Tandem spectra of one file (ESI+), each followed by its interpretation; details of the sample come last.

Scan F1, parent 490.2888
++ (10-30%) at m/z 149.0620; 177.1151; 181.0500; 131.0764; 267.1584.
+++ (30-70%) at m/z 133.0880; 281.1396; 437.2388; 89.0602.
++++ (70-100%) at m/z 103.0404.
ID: Best ion formula, uncertain: C20H44NO12+. Confidence 0.77. RT 189 s.
Structure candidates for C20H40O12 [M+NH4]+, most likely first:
- CC(=O)OC(O)COCCOCCOCCOCCOCCOCCOCCOCCO, p=7%
- O=C(CO)OCCOCCOCCOCCOCCOCCOCCOCCOCCO (in silico), p=3%
- not listed, p=90%
Peak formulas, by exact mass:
- 437.2388 C20H37O10+
- 267.1584 C15H23O4+
- 181.0500 C9H9O4+
- 149.0620 C9H9O2+
- 133.0880 C6H13O3+
- 103.0404 C4H7O3+
- 89.0602 C4H9O2+

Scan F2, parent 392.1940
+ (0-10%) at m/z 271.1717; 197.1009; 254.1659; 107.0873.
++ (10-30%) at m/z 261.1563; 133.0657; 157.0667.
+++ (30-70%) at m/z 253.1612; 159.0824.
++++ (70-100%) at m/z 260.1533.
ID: Best ion formula, uncertain: C21H30NO4S+. A better scan would help confirm this. RT 205 s.

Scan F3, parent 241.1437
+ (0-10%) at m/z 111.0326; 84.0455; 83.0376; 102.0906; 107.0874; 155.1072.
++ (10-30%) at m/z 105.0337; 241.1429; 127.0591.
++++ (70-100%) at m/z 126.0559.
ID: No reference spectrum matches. Formula: undetermined. Fragments with one fitting formula: 107.0874 C8H11+. RT 161 s.

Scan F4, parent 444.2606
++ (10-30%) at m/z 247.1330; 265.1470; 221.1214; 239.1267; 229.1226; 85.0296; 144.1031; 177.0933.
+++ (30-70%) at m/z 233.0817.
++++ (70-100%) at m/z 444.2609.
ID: Best ion formula, uncertain: C22H38NO8+. This spectrum alone may not be enough to confirm it. Confidence 0.51. RT 174 s.
Peak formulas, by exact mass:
- 444.2609 C22H38NO8+ precursor
- 265.1470 C15H21O4+
- 239.1267 C13H19O4+
- 233.0817 C13H13O4+
- 229.1226 C15H17O2+
- 177.0933 C11H13O2+
- 85.0296 C4H5O2+

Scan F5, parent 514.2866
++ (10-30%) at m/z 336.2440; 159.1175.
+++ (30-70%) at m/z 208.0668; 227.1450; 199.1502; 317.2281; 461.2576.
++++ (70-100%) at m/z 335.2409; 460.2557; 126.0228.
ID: [M+H]+ of C26H43NO7S; best candidate, uncertain: 7-oxo-taurodeoxycholate, CC(CCC(=O)NCCS(=O)(=O)O)C1CCC2C3C(=O)CC4CC(O)CCC4(C)C3CC(O)C12C. Likely class: Steroids and steroid derivatives. Confidence 0.51. RT 215 s.
Structure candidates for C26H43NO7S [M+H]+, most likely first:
- 7-oxo-taurodeoxycholate, CC(CCC(=O)NCCS(=O)(=O)O)C1CCC2C3C(=O)CC4CC(O)CCC4(C)C3CC(O)C12C, p=51%
- not listed, p=49%
Peak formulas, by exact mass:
- 460.2557 C26H38NO4S+
- 317.2281 C24H29+
- 227.1450 C16H19O+
- 208.0668 C7H14NO4S+
- 199.1502 C15H19+
- 159.1175 C12H15+
- 126.0228 C2H8NO3S+

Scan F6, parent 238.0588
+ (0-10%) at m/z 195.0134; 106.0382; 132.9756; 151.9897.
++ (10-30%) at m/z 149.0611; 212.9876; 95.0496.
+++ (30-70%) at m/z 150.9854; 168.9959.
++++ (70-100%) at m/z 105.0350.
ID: Likely iron adduct ion: FeC7H20NO2S+. A better scan would help confirm this. Confidence 0.80. RT 223 s.

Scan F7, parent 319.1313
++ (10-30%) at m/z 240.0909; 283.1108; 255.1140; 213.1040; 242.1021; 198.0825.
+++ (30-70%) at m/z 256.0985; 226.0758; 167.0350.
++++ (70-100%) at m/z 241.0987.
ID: Likely formula C16H18N2O5 ([M+H]+, ion C16H19N2O5+). Confidence 0.89. RT 206 s.
Structure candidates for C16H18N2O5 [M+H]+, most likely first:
- C=CC1=C(C)C(O)(C=C2NC(=O)C(CCC(=O)O)=C2C)NC1=O, p=9%
- C=CC1=C(C)C(=O)NC1(O)C=C1NC(=O)C(CCC(=O)O)=C1C, p=8%
- C=CC1=C(C)C(=O)NC1=CC1(O)NC(=O)C(CCC(=O)O)=C1C, p=5%
- not listed, p=78%
Peak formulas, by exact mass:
- 283.1108 C16H15N2O3+
- 256.0985 C15H14NO3+
- 255.1140 C15H15N2O2+
- 241.0987 C14H13N2O2+
- 213.1040 C13H13N2O+
- 167.0350 C8H7O4+

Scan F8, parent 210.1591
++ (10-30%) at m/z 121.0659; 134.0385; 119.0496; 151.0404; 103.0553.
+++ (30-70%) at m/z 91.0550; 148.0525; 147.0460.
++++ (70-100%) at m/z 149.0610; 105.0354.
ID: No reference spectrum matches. Formula: undetermined. RT 207 s.

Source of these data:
Organism or sample type: Homo sapiens
Instrument: maXis
Preparation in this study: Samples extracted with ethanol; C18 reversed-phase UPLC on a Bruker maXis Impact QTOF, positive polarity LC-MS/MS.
Method: C18 RP-UPLC maXis Impact positive mode
Clinical group: healthy late preterm infant
Material: feces
MassIVE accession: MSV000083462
